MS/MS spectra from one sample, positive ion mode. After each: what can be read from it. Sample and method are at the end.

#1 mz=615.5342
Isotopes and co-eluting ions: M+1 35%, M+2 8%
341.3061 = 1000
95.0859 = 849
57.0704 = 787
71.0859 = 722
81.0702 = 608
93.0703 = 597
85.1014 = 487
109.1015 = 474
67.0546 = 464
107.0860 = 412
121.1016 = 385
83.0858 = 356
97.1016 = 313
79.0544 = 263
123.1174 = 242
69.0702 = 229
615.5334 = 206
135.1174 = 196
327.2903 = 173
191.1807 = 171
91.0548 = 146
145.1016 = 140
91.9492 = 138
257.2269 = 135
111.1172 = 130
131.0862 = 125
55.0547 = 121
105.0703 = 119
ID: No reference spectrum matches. Candidate ion formulas, none certain: C40H71O4+ (score 0.74, explains 100%). The first would be C40H70O4 as [M+H]+. If C40H71O4+: fragments: 341.3061 C21H41O3+, 327.2903 C20H39O3+, 257.2269 C19H29+, 191.1807 C14H23+, 145.1016 C11H13+, 135.1174 C10H15+, 131.0862 C10H11+, 123.1174 C9H15+, 121.1016 C9H13+, 111.1172 C8H15+, 109.1015 C8H13+, 107.0860 C8H11+, 105.0703 C8H9+, 97.1016 C7H13+, 95.0859 C7H11+, 93.0703 C7H9+, 91.0548 C7H7+, 85.1014 C6H13+, 83.0858 C6H11+, 81.0702 C6H9+, 79.0544 C6H7+, 71.0859 C5H11+, 69.0702 C5H9+, 67.0546 C5H7+, 57.0704 C4H9+, 55.0547 C4H7+. Retention time: 10.1 min. Energy setting: 27.5.

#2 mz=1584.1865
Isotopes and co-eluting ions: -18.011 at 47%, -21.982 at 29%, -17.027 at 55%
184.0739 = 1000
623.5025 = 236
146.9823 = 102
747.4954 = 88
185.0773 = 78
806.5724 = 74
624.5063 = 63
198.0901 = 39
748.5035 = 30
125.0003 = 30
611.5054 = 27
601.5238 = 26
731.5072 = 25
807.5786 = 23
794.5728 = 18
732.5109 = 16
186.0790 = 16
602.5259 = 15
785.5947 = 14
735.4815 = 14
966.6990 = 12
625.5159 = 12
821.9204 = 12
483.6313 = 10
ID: Probably PC O-38:6, C46H82NO7P, as [2M+H]+. Another ion of the same compound would help confirm this. Retention time: 10.2 min. Energy setting: 27.5.
Peak formulas, by exact mass: m/z 184.0739 C5H15NO4P+

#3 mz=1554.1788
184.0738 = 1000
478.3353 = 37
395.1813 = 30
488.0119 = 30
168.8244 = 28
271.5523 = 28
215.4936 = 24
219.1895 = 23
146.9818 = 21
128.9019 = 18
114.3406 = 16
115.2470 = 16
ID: Tentative composition C83H165N4O17P2+. The selected precursor is its M+2 isotope peak. Retention time: 10.5 min. Energy setting: 27.5.

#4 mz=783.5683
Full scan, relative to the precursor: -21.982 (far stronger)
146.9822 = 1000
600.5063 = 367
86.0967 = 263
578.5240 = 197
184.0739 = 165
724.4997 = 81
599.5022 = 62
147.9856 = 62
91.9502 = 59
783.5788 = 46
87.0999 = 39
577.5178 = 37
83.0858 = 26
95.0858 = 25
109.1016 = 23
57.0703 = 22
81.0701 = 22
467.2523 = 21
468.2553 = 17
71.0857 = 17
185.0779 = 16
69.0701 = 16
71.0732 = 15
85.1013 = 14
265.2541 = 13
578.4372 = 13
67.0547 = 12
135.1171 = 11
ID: Probably PC 34:1, C42H82NO8P, as [M+Na]+. The selected precursor is its M+1 isotope peak. Retention time: 10.6 min. Energy setting: 27.5.

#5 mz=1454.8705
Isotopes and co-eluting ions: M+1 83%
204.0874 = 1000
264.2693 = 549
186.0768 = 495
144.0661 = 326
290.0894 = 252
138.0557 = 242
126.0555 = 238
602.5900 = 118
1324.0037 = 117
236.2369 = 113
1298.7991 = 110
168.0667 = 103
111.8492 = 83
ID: Likely formula C71H127N3O27 ([M+H]+, ion C71H128N3O27+). Retention time: 10.6 min. Energy setting: 27.5.
Peak formulas, by exact mass: m/z 290.0894 C11H16NO8+ | m/z 264.2693 C18H34N+ | m/z 236.2369 C16H30N+ | m/z 204.0874 C8H14NO5+ | m/z 186.0768 C8H12NO4+ | m/z 168.0667 C8H10NO3+ | m/z 144.0661 C6H10NO3+ | m/z 138.0557 C7H8NO2+ | m/z 126.0555 C6H8NO2+

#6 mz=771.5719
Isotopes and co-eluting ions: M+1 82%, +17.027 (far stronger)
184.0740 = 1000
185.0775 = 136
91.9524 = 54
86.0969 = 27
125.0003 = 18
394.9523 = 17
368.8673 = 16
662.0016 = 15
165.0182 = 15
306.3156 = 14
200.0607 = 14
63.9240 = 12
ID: Probably PC 34:4, C42H76NO8P, as [M+NH4]+. Retention time: 10.6 min. Energy setting: 27.5.
Peak formulas, by exact mass: m/z 184.0740 C5H15NO4P+

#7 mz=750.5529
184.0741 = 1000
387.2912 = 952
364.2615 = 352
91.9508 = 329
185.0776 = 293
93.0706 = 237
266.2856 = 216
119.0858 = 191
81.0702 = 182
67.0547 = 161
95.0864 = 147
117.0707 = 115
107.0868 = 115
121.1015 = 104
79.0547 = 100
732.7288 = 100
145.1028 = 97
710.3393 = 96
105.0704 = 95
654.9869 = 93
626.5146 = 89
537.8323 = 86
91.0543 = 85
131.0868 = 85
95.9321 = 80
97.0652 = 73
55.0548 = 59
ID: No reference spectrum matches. Formula: undetermined. Small ions: 145.1028 C11H13+, 131.0868 C10H11+, 121.1015 C9H13+, 119.0858 C9H11+, 117.0707 C9H9+, 107.0868 C8H11+, 105.0704 C8H9+, 95.0864 C7H11+, 93.0706 C7H9+, 91.0543 C7H7+, 81.0702 C6H9+, 79.0547 C6H7+, 67.0547 C5H7+, 55.0548 C4H7+. Retention time: 11.1 min. Energy setting: 27.5.

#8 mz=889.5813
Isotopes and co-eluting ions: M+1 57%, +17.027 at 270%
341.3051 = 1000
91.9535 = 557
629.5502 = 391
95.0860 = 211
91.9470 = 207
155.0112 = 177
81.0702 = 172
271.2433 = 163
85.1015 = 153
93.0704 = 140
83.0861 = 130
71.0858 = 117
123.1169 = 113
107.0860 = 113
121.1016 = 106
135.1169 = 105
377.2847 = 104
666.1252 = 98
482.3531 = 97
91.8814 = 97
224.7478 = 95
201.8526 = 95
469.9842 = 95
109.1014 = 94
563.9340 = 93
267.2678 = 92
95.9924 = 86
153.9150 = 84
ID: Tentative composition C47H86O13P+. The call may need more than this one scan. Retention time: 11.1 min. Energy setting: 27.5.
Peak formulas, by exact mass: m/z 629.5502 C41H73O4+ | m/z 341.3051 C21H41O3+ | m/z 271.2433 C20H31+ | m/z 267.2678 C18H35O+ | m/z 155.0112 C3H8O5P+ | m/z 135.1169 C10H15+ | m/z 123.1169 C9H15+ | m/z 121.1016 C9H13+ | m/z 109.1014 C8H13+ | m/z 107.0860 C8H11+ | m/z 95.0860 C7H11+ | m/z 93.0704 C7H9+ | m/z 85.1015 C6H13+ | m/z 83.0861 C6H11+ | m/z 81.0702 C6H9+ | m/z 71.0858 C5H11+

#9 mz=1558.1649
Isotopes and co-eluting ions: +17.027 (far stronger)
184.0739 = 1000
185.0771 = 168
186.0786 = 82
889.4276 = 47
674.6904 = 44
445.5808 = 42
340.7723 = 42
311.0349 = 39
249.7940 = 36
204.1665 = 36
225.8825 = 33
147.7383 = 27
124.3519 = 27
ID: Probably PC O-36:4, C44H82NO7P, as [2M+Na]+. Another ion of the same compound would help confirm this. Retention time: 11.3 min. Energy setting: 27.5.

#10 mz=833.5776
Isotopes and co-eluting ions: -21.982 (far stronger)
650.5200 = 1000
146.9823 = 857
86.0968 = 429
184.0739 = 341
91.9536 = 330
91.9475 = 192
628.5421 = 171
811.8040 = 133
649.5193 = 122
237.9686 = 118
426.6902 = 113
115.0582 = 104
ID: A weak lead: PC 38:4, C46H84NO8P, [M+Na]+. The selected precursor is its M+1 isotope peak. Retention time: 11.3 min. Energy setting: 27.5.

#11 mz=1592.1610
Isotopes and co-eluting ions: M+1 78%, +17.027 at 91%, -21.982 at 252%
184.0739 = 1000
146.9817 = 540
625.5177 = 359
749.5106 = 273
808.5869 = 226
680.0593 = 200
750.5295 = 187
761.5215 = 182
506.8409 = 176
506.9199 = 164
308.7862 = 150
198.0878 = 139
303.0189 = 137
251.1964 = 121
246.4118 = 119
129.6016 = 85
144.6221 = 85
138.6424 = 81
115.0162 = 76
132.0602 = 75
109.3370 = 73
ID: Ion formula C90H165N2O16P2+; adduct and structure open. Another ion of the same compound would help confirm this. Retention time: 11.4 min. Energy setting: 27.5.

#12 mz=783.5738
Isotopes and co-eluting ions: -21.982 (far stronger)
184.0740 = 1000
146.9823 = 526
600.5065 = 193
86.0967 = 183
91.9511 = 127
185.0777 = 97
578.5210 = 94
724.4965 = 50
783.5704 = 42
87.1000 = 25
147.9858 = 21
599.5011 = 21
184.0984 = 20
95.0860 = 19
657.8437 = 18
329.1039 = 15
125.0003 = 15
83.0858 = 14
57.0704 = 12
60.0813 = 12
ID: Tentative composition C42H82NNaO8P+. The selected precursor is its M+1 isotope peak. Retention time: 11.5 min. Energy setting: 27.5.

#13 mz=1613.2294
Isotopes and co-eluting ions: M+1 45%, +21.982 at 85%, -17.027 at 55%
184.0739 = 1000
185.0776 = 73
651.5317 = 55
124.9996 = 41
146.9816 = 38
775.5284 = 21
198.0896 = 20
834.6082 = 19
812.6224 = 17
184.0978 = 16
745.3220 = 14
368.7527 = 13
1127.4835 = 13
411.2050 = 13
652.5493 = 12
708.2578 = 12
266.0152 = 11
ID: Tentative composition C90H172N3O16P2+. Retention time: 11.7 min. Energy setting: 27.5.
Peak formulas, by exact mass: m/z 184.0739 C5H15NO4P+

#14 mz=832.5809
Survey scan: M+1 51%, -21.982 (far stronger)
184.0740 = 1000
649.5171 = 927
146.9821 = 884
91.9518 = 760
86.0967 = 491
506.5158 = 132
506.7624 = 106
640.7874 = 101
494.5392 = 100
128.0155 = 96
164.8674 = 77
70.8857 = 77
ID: Ion formula C46H84NNaO8P+; adduct and structure open. A better scan would help confirm this. Retention time: 12.0 min. Energy setting: 27.5.
Peak formulas, by exact mass: m/z 146.9821 C2H5NaO4P+ | m/z 86.0967 C5H12N+

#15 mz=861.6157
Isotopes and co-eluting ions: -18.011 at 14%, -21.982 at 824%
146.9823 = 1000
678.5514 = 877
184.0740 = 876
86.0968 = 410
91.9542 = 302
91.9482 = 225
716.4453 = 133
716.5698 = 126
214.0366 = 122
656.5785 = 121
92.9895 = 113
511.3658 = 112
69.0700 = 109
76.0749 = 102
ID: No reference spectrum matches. Formula: undetermined. Small ions: 86.0968 C5H12N+, 76.0749 C3H10NO+, 69.0700 C5H9+. Retention time: 12.0 min. Energy setting: 27.5.

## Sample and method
Organism: Mus musculus
Acquired on: Thermo Q Exactive Orbitrap
Treatment: vehicle
Material: blood plasma
Medium: linoleic acid-enriched diet
Sample: chromatography: Reversed phase; Thermo Acclaim C30 (150 x 2.1mm,3um); diet: LA; sample source: Plasma
Dataset: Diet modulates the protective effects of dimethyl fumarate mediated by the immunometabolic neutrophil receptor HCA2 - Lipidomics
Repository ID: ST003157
